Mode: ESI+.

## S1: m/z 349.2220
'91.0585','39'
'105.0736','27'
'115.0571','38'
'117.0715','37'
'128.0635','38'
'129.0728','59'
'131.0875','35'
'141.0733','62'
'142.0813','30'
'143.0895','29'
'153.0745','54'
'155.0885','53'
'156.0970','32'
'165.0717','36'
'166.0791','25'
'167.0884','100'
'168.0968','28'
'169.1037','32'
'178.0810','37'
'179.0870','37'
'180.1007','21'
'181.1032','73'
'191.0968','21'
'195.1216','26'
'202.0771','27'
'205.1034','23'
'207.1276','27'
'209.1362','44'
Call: Small ions: 117.0715 C9H9+. Formula: undetermined. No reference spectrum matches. tR 159 s.

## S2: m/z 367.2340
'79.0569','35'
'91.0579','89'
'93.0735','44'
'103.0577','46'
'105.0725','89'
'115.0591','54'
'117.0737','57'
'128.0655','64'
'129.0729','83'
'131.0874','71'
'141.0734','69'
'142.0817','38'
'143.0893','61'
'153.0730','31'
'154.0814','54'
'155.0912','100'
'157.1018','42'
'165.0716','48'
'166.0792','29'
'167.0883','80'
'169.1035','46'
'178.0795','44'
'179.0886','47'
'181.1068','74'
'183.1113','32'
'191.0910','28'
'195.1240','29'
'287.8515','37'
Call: Small ions: 165.0716 C13H9+, 157.1018 C12H13+. Formula: undetermined. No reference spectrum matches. tR 159 s.

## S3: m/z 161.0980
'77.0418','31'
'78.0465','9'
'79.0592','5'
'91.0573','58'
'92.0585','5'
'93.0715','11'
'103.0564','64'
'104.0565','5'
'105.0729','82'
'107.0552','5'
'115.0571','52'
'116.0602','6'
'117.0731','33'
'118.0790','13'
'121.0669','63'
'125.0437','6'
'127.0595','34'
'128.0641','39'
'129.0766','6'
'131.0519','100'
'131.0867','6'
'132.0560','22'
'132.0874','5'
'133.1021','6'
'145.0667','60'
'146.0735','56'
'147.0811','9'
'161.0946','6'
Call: Best ion formula, uncertain: C11H13O+. A better scan would help confirm this. Much of the strong signal is not assigned to this ion. tR 162 s.

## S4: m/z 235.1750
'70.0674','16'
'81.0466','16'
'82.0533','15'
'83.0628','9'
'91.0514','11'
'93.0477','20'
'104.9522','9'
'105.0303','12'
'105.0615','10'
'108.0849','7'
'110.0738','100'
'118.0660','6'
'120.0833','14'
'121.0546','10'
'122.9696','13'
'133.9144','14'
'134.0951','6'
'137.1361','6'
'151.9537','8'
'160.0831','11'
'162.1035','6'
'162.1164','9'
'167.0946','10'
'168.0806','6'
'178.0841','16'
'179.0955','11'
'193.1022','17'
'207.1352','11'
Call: Formula: undetermined. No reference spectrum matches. tR 165 s.

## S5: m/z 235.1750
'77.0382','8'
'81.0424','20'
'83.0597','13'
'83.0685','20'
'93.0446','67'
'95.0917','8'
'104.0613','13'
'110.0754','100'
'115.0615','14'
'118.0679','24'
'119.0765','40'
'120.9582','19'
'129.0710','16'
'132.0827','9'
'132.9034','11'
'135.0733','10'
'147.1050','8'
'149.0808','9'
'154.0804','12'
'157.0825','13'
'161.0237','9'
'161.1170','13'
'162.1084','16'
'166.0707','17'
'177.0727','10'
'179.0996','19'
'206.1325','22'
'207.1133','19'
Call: Formula: undetermined. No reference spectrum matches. tR 167 s.

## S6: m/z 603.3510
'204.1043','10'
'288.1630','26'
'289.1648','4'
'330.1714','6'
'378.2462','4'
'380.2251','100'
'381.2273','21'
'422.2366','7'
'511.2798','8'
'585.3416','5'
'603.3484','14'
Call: Tentative formulas, best first: C33H51N2O6S+ (score 0.09, explains 92%). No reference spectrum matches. tR 168 s.

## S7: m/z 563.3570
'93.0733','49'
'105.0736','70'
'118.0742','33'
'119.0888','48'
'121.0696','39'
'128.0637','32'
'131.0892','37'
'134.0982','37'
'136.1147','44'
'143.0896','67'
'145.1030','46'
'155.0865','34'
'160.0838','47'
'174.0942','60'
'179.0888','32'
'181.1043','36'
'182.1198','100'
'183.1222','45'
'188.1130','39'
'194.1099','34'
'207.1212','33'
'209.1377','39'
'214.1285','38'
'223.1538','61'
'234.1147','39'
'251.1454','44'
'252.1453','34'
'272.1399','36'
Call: Small ions: 155.0865 C12H11+, 145.1030 C11H13+. Formula: undetermined. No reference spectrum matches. tR 170 s.

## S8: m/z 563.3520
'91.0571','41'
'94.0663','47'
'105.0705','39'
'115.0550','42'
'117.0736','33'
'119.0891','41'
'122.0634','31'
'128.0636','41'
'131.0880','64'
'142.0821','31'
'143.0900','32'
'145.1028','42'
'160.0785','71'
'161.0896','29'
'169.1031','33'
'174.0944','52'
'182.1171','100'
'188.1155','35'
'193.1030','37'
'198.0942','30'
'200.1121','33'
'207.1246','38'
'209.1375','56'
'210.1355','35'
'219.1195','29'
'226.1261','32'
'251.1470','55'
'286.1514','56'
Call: Small ions: 169.1031 C13H13+, 145.1028 C11H13+, 115.0550 C9H7+, 105.0705 C8H9+, 94.0663 C6H8N+. Formula: undetermined. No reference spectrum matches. tR 171 s.

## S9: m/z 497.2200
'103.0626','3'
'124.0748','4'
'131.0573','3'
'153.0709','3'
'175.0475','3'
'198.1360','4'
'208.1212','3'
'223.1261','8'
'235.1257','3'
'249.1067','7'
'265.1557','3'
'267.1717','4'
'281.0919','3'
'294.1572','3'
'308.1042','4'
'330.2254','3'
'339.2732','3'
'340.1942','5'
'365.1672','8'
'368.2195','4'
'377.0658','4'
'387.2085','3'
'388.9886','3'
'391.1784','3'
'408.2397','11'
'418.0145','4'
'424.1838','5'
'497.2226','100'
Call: Formula: undetermined. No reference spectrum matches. tR 180 s.

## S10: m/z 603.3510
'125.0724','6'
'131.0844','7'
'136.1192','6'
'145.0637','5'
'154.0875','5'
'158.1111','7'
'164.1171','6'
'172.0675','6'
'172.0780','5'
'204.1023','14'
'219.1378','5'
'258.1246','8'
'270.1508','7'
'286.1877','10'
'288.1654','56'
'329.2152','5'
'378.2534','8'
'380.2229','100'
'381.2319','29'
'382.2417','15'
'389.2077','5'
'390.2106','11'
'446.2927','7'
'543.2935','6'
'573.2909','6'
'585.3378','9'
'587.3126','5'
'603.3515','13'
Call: Small ions: 154.0875 C8H12NO2+, 125.0724 C6H9N2O+. Formula: undetermined. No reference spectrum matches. tR 192 s.

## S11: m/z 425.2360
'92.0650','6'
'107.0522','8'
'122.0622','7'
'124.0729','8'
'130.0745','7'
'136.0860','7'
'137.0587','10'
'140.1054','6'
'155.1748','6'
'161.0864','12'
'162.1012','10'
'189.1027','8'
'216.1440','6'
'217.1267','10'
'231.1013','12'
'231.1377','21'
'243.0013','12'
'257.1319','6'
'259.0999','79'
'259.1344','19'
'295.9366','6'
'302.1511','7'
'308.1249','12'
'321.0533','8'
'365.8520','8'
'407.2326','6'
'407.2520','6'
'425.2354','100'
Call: Best ion formula, uncertain: C26H33O5+. A better scan would help confirm this. tR 194 s.

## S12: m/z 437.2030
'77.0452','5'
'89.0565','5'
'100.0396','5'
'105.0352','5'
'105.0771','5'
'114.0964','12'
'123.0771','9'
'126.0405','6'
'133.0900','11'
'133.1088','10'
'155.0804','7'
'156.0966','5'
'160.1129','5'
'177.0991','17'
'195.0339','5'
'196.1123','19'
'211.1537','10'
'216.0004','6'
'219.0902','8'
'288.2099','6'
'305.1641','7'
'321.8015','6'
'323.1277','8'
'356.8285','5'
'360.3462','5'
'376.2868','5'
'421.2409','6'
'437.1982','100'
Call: Small ions: 160.1129 C11H14N+, 100.0396 C4H6NO2+. Formula: undetermined. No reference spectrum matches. tR 206 s.

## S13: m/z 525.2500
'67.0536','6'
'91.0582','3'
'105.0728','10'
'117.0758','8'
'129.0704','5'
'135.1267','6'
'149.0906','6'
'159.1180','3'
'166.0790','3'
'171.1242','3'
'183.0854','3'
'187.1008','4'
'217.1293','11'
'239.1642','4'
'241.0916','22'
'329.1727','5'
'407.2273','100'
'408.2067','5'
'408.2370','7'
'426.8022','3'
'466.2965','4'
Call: Best ion formula, uncertain: C28H38NaO8+. A better scan would help confirm this. Much of the strong signal is not assigned to this ion. tR 211 s.

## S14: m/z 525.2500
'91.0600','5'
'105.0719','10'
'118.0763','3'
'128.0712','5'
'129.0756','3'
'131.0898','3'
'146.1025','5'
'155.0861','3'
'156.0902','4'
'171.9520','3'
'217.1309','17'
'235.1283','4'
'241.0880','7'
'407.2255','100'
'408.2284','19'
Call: Best ion formula, uncertain: C28H38NaO8+. Estimated probability 0.64. tR 214 s.
Candidates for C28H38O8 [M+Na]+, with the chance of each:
  7-O-succinyl macrolactin A, CC1CCCC=CC=CC(O)CC(O)CC=CC=CC(OC(=O)CCC(=O)O)CC=CC=CC(=O)O1: 0.11
  other: 0.89
Peak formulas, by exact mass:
  241.0880: C15H13O3+
  407.2255: C26H31O4+

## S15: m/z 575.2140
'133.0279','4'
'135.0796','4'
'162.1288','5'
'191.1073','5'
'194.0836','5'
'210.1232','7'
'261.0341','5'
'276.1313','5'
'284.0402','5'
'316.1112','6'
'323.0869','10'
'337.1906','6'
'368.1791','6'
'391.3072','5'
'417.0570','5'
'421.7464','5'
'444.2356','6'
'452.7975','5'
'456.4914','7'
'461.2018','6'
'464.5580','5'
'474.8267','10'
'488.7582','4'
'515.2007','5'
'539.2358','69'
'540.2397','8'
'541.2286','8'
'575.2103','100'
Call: Mass differences fit HCl to 539.2358. Small ions: 162.1288 C11H16N+. Formula: undetermined. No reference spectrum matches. tR 215 s.

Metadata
Species: Bacillus velezensis
Acquired on: Xevo G2 Q-Tof
Preparation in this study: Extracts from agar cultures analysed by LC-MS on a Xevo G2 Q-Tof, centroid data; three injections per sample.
Medium: LB
Treatment: monoculture (no co-culture partner)
Data set: Cocultivos B. velezensis contra patogenos B. glumae, G. graminis y R. solani
